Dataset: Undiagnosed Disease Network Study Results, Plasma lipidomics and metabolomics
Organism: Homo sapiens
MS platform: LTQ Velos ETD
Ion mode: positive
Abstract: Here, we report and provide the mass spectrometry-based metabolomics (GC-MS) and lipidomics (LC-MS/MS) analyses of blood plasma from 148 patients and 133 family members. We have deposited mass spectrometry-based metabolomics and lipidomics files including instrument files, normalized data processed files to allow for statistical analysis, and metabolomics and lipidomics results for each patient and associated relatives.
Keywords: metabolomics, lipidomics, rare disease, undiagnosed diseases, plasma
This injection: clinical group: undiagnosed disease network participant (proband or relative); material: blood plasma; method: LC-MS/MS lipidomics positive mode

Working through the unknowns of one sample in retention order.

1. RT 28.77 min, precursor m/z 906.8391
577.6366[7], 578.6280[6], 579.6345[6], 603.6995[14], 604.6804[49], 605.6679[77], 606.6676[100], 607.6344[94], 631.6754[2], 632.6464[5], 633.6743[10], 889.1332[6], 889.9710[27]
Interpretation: Best ion formula, uncertain: C57H110NO6+. The selected precursor is its M+2 isotope peak.

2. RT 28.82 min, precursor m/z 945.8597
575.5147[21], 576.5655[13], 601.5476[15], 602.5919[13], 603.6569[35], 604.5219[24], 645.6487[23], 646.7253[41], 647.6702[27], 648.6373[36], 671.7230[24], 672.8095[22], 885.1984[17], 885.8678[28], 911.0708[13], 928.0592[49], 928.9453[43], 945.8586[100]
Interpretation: Best ion formula, uncertain: C59H113N2O6+. Another ion of the same compound would help confirm this.

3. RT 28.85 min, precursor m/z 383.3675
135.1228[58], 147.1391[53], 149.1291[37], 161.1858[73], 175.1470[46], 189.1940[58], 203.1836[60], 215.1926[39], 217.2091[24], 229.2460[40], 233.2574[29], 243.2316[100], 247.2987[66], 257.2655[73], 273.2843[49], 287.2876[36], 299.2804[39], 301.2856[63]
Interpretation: Ion formula C28H47+; adduct and structure open. This scan alone may not settle the call. Some main peaks are unassigned, so the spectrum may be mixed.

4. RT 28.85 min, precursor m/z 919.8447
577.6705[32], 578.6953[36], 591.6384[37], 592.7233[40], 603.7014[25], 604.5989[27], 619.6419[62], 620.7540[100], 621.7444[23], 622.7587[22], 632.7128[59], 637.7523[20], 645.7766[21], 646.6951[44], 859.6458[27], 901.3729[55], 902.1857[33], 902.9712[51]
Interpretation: Best ion formula, uncertain: C57H111N2O6+. Another ion of the same compound would help confirm this.

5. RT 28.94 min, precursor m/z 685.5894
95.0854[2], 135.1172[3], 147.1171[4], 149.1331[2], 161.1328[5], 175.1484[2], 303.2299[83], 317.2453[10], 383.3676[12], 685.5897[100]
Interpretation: [M+Na]+ of C46H78O2; a weak lead is SE 28:1/18:2, CCCCCC=CCC=CCCCCCCCC(=O)OC1CCC2(C)C(=CCC3C2CCC2(C)C(C(C)CCC(C)C(C)C)CCC32)C1 or something close to it. Class: Steroids and steroid derivatives. (p = 0.54).
Peak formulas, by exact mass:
  147.1171: C11H15+
  161.1328: C12H17+
  303.2299: C18H32NaO2+
  317.2453: C19H34NaO2+
  383.3676: C28H47+
  685.5897: C46H78NaO2+ (precursor)
Structure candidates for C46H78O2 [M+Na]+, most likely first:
  SE 28:1/18:2, CCCCCC=CCC=CCCCCCCCC(=O)OC1CCC2(C)C(=CCC3C2CCC2(C)C(C(C)CCC(C)C(C)C)CCC32)C1, p=0.54
  CCCCCC=CCC=CCCCCCCCC(=O)OC1CCC2(C)C(=CCC3(C)C2CCC2(C)C(C(C)CCCC(C)C)CCC23)C1, p=0.08
  CCCCCC=CCC=CCCCCCCCC(=O)OC1CCC2(C)C(=CCC3C2CCC2(C)C(C(C)CCCCC(C)C)CCC32)C1, p=0.06
  none of these, p=0.32

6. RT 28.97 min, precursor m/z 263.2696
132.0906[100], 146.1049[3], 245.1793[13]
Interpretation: Best ion formula, uncertain: C14H35N2O2+. This scan alone may not settle the call.

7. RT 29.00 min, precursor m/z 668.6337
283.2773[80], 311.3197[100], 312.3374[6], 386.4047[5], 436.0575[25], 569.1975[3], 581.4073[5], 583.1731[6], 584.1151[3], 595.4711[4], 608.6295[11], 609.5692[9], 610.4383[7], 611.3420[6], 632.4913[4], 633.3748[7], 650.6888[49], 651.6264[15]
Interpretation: Best ion formula, uncertain: C45H82NO2+.

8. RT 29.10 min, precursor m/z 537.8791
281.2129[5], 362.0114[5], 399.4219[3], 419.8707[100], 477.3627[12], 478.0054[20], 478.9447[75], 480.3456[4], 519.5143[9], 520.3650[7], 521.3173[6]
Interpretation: Likely inorganic or metal-containing ion. This scan alone may not settle the call. (p = 0.78)

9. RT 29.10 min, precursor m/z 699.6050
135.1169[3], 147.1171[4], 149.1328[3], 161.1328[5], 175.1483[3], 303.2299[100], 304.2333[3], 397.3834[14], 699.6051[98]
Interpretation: [M+Na]+ of C47H80O2; probably SE 29:1/18:2, CCCCCC=CCC=CCCCCCCCC(=O)OC1CCC2(C)C(=CCC3C2CCC2(C)C(C(C)CCC(CC)C(C)C)CCC32)C1 or a near isomer. Class: Steroids and steroid derivatives. (p = 0.79).
Peak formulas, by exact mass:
  161.1328: C12H17+
  303.2299: C18H32NaO2+
  397.3834: C29H49+
  699.6051: C47H80NaO2+ (precursor)
Structure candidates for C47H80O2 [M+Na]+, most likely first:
  SE 29:1/18:2, CCCCCC=CCC=CCCCCCCCC(=O)OC1CCC2(C)C(=CCC3C2CCC2(C)C(C(C)CCC(CC)C(C)C)CCC32)C1, p=0.79
  none of these, p=0.21

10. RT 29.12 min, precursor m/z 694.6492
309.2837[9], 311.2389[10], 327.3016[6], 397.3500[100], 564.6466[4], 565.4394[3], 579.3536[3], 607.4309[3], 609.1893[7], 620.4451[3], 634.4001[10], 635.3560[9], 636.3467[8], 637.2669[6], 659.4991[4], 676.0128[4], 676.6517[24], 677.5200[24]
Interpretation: Best ion formula, uncertain: C47H84NO2+. This scan alone may not settle the call.

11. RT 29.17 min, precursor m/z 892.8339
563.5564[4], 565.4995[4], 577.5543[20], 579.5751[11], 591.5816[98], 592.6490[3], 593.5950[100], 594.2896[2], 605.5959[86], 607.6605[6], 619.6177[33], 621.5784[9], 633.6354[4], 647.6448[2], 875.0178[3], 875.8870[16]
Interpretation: Best ion formula, uncertain: C56H110NO6+. This scan alone may not settle the call.

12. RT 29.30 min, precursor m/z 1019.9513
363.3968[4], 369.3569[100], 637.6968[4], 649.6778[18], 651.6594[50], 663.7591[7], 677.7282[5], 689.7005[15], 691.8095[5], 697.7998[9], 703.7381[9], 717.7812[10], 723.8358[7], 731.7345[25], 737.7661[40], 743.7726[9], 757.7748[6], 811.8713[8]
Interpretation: Best ion formula, uncertain: C72H123O2+. This scan alone may not settle the call. Some main peaks are unassigned, so the spectrum may be mixed.

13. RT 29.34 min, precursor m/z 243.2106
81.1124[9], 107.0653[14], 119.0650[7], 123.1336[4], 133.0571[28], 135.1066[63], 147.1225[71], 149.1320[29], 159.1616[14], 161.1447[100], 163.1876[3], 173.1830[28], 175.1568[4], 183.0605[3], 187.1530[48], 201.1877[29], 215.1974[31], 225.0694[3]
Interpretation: Ion formula C18H27+; adduct and structure open. This scan alone may not settle the call. Some main peaks are unassigned, so the spectrum may be mixed.

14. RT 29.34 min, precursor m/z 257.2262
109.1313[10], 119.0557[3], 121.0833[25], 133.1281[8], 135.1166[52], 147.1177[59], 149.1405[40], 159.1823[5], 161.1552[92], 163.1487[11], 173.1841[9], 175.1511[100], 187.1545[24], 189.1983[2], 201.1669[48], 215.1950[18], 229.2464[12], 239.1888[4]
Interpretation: Ion formula C19H29+; adduct and structure open. This scan alone may not settle the call.

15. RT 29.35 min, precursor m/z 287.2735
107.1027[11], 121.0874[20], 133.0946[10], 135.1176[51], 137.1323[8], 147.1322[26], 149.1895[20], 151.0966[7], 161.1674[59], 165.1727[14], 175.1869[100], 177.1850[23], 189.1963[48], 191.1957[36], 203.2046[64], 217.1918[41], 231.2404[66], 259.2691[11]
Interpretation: Ion formula C21H35+; adduct and structure open. This scan alone may not settle the call. Some main peaks are unassigned, so the spectrum may be mixed.

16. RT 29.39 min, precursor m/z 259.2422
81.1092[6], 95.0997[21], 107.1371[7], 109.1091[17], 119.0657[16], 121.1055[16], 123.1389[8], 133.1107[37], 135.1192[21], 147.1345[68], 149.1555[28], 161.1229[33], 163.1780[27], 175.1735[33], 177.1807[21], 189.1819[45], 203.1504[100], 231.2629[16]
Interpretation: Ion formula C19H31+; adduct and structure open. This scan alone may not settle the call. Some main peaks are unassigned, so the spectrum may be mixed.

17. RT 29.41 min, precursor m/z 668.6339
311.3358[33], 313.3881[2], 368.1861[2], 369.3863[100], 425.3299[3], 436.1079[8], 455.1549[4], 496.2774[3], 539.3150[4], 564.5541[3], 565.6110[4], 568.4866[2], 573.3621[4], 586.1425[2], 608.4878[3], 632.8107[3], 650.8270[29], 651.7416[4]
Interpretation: Best ion formula, uncertain: C45H82NO2+. This scan alone may not settle the call. Some main peaks are unassigned, so the spectrum may be mixed.

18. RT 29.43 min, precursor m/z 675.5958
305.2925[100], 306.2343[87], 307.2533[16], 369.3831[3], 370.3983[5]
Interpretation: Ion formula C45H78NaO2+; adduct and structure open. The selected precursor is its M+2 isotope peak.

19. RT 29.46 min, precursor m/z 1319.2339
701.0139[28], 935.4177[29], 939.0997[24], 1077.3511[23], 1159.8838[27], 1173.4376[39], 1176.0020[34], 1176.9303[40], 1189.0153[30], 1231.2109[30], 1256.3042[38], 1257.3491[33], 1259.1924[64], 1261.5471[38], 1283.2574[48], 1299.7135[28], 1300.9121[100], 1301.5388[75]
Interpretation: Best ion formula, uncertain: C90H160NO4+. Another ion of the same compound would help confirm this.

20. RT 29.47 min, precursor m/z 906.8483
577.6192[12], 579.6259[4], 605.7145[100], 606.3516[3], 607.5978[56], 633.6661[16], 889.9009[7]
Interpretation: Best ion formula, uncertain: C57H112NO6+. This scan alone may not settle the call.

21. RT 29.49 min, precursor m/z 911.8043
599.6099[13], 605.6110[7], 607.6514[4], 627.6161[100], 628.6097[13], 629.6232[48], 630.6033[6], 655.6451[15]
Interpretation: Ion formula C57H108NaO6+; adduct and structure open. This scan alone may not settle the call.

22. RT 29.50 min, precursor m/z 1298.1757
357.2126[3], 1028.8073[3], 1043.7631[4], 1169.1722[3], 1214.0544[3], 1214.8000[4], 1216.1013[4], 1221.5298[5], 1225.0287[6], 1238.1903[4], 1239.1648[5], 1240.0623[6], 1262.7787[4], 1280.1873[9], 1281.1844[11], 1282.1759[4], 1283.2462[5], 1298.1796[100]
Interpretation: Best ion formula, uncertain: C90H153O4+. Another ion of the same compound would help confirm this.

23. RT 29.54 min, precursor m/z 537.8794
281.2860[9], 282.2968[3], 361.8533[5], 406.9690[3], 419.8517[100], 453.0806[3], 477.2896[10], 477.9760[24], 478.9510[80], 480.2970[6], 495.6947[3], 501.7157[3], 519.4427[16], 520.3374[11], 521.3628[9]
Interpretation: Likely inorganic or metal-containing ion. This scan alone may not settle the call. (p = 0.78)

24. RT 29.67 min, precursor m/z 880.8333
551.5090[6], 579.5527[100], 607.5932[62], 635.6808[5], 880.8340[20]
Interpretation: Best ion formula, uncertain: C55H110NO6+. This scan alone may not settle the call.

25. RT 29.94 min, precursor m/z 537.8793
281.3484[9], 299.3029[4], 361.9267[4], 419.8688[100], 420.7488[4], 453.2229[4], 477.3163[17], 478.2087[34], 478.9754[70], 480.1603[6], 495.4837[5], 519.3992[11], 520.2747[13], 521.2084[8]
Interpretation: Likely inorganic or metal-containing ion. This scan alone may not settle the call. (p = 0.76)
